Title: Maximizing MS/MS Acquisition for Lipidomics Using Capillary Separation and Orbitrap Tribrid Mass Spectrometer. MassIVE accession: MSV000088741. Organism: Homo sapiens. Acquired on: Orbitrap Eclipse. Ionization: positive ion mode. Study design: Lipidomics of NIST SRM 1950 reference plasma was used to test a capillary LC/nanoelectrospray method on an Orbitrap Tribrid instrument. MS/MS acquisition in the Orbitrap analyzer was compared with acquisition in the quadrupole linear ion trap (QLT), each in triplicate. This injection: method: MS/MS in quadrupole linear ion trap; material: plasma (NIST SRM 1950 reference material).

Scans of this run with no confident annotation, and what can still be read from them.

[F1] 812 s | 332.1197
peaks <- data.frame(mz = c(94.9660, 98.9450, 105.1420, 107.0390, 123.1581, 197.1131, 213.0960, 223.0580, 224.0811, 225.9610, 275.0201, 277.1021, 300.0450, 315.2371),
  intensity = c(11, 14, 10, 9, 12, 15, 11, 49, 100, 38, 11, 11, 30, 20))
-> Reads as siloxane background ion. A better scan would help confirm this.

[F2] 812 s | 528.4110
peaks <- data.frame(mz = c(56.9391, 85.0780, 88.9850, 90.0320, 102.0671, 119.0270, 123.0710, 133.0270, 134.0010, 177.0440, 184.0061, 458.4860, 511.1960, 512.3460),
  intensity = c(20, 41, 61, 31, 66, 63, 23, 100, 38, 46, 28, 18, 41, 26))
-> The ion is C26H58NO9+. A better scan would help confirm this. Some main peaks are unassigned, so the spectrum may be mixed.

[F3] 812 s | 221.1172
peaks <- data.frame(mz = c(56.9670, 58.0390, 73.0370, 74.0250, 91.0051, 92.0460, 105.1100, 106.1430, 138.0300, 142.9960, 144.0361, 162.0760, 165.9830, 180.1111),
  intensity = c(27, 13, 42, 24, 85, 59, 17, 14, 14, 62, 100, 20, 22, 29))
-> Best ion formula, uncertain: C13H17O3+. Some main peaks are unassigned, so the spectrum may be mixed.

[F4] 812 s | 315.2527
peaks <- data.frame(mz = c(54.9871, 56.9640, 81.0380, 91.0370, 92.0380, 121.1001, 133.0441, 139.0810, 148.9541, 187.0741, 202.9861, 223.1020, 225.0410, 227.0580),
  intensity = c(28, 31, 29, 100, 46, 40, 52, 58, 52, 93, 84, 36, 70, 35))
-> Best ion formula, uncertain: C18H35O4+. Some main peaks are unassigned, so the spectrum may be mixed.

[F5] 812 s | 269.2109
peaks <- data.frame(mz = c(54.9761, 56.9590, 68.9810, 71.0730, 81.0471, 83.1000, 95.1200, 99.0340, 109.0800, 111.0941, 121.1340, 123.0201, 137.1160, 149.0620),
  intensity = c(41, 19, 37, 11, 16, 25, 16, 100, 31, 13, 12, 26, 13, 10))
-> The ion is C16H29O3+. A better scan would help confirm this. Some main peaks are unassigned, so the spectrum may be mixed.

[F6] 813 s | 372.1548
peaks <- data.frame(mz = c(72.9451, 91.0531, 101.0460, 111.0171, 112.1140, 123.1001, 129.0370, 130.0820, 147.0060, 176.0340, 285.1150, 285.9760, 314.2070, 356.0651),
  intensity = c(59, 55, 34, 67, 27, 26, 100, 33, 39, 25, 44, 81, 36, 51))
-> Unassigned.

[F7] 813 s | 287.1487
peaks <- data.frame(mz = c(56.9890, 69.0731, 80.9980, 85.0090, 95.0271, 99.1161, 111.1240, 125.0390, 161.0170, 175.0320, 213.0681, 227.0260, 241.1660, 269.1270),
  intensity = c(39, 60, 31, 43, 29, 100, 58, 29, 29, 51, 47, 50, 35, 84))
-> Unknown.

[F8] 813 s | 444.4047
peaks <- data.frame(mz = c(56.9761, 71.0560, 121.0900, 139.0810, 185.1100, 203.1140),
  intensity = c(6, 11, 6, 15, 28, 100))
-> The ion is C26H54NO4+. A better scan would help confirm this.
